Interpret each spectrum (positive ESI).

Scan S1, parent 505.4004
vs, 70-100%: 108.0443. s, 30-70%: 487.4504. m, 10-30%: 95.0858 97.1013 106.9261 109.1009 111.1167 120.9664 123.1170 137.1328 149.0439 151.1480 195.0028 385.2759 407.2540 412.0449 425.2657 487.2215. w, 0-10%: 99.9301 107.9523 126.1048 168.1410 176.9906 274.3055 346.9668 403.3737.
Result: Low-mass fragments fit 137.1328 C10H17+, 109.1009 C8H13+, 95.0858 C7H11+. Eluted at 43.7 min.

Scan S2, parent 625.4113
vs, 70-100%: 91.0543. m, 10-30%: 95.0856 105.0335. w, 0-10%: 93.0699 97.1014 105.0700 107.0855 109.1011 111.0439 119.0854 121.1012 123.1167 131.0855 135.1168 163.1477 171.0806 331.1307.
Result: Tentative formulas, best first: C38H57O7+ 0.18. Low-mass fragments fit 109.1011 C8H13+, 95.0856 C7H11+, 91.0543 C7H7+. Possible markers: 91.0543 (benzyl or tropylium). Eluted at 43.7 min.

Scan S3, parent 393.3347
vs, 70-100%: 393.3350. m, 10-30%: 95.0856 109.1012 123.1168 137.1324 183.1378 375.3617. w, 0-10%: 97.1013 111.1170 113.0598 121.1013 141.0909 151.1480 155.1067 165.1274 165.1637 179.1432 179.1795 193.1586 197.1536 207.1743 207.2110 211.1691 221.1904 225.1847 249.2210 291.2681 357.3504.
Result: Ion formula probably C25H45O3+. (p = 0.61). Eluted at 43.9 min.

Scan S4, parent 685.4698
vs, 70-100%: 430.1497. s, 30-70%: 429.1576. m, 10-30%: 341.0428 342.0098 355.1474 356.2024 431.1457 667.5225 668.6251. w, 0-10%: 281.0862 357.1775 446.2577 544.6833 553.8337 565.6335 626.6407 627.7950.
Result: Likely siloxane background ion. This scan alone may not settle the call. (p = 0.93). Eluted at 43.9 min.

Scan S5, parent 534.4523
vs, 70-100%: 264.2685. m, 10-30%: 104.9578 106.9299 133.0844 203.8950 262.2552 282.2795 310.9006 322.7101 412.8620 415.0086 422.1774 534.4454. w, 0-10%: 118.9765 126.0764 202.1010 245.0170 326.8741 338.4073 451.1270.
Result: Ion formula probably C33H60NO4+. (p = 0.55). Eluted at 44.4 min.

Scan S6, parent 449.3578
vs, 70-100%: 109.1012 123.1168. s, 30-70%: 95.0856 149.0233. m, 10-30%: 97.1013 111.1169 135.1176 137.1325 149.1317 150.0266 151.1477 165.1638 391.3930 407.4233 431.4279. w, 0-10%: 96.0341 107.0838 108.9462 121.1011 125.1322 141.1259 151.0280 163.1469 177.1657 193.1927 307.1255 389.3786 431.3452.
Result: Tentative formulas, best first: C23H49N2O6+ 0.27. Low-mass fragments fit 123.1168 C9H15+, 109.1012 C8H13+, 95.0856 C7H11+. Eluted at 44.5 min.

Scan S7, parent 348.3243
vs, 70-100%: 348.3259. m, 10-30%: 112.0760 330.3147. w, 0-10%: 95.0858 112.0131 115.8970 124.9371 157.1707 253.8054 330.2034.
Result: Tentative formulas, best first: C23H42NO+ 0.84. If right, neutral C23H41NO, [M+H]+. Precursor loses H2O to 330.3147. Low-mass fragments fit 95.0858 C7H11+. Eluted at 44.6 min.

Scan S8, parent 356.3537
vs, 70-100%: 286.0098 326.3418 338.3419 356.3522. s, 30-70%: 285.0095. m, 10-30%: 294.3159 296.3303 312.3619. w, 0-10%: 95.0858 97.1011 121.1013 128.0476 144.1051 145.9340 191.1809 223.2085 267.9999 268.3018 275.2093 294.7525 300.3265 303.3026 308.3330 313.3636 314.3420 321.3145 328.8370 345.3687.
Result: Ion C22H46NO2+, likely [M+H]+ of C22H45NO2; structure open. (p = 0.84). Eluted at 44.8 min.

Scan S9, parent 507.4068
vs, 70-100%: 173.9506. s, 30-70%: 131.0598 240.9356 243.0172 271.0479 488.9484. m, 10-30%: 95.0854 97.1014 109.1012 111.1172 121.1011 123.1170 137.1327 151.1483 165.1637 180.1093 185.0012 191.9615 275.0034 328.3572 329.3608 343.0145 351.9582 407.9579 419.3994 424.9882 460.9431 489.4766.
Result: Low-mass fragments fit 123.1170 C9H15+, 121.1011 C9H13+, 109.1012 C8H13+. Eluted at 45.0 min.

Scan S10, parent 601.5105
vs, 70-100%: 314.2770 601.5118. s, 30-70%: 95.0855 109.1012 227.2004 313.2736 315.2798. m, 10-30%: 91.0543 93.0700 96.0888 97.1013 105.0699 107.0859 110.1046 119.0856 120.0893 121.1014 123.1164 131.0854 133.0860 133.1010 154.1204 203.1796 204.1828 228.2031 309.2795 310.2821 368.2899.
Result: Low-mass fragments fit 119.0856 C9H11+, 109.1012 C8H13+, 95.0855 C7H11+. Eluted at 45.1 min.

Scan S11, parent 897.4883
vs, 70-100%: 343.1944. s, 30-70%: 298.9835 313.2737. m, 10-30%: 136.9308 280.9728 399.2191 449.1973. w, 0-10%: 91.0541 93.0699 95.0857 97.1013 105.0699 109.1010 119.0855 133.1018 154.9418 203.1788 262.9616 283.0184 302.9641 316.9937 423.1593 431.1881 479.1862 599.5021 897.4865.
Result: Low-mass fragments fit 119.0855 C9H11+, 109.1010 C8H13+, 95.0857 C7H11+. Eluted at 45.1 min.

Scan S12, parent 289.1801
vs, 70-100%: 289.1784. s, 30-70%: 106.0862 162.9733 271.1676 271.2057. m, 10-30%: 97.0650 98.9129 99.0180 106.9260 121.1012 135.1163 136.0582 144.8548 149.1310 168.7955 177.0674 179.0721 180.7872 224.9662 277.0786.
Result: Ion C18H25O3+, likely [M+H]+ of C18H24O3; structure open. Eluted at 45.4 min.

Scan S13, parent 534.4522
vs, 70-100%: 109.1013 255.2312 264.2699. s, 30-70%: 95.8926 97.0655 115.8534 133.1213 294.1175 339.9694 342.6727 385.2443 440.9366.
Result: Ion formula probably C33H60NO4+. Eluted at 45.4 min.

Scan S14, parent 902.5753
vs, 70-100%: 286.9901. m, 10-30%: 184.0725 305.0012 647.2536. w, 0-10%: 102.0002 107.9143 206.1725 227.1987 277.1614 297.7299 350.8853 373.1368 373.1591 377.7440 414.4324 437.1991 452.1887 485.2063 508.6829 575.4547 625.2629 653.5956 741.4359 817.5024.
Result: Tentatively the lipid PI 38:5 (C47H81O13P, [M+NH4]+). This scan alone may not settle the call. (p = 0.52). Eluted at 45.5 min.

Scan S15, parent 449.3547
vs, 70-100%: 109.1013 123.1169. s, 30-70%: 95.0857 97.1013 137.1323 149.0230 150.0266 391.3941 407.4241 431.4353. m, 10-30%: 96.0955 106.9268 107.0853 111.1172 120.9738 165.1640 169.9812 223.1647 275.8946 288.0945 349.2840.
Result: Low-mass fragments fit 123.1169 C9H15+, 109.1013 C8H13+, 95.0857 C7H11+. Eluted at 45.6 min.

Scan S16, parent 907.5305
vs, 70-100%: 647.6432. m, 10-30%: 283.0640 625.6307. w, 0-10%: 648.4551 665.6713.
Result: The ion is C47H81NaO13P+. This scan alone may not settle the call. Much of the strong signal is not assigned to this ion. Eluted at 45.6 min.

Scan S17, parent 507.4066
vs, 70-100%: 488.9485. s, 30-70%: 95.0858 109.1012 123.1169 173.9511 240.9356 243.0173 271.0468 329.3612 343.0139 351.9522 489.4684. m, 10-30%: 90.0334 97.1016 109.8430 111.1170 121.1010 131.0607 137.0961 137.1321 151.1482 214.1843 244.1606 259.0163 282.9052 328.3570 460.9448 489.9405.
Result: Low-mass fragments fit 123.1169 C9H15+, 109.1012 C8H13+, 95.0858 C7H11+. Eluted at 46.0 min.

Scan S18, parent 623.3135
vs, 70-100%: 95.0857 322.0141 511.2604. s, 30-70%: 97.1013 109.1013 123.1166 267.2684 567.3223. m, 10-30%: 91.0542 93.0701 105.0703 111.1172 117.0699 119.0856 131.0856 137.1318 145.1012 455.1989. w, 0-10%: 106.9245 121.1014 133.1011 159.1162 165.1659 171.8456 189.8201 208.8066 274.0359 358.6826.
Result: Low-mass fragments fit 123.1166 C9H15+, 109.1013 C8H13+, 95.0857 C7H11+. Eluted at 46.0 min.

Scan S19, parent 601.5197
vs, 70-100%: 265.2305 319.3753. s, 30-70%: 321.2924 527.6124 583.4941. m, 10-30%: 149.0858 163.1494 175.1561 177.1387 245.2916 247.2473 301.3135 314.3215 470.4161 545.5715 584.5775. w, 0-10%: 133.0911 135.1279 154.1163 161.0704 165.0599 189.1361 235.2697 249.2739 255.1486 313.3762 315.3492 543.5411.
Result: Ion formula probably C39H69O4+. This scan alone may not settle the call. Eluted at 46.1 min.

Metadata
Species: Homo sapiens
MS platform: LTQ Orbitrap Velos
Preparation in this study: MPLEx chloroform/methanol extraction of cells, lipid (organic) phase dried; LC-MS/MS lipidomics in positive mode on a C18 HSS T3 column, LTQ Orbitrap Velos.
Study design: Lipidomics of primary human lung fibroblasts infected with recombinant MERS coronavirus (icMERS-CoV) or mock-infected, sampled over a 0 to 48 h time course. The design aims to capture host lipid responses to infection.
Sample: time: 48 h; method: lipidomics LC-MS/MS, HSST3 column, positive mode; treatment: icMERS-CoV infection; material: primary lung fibroblasts
Title: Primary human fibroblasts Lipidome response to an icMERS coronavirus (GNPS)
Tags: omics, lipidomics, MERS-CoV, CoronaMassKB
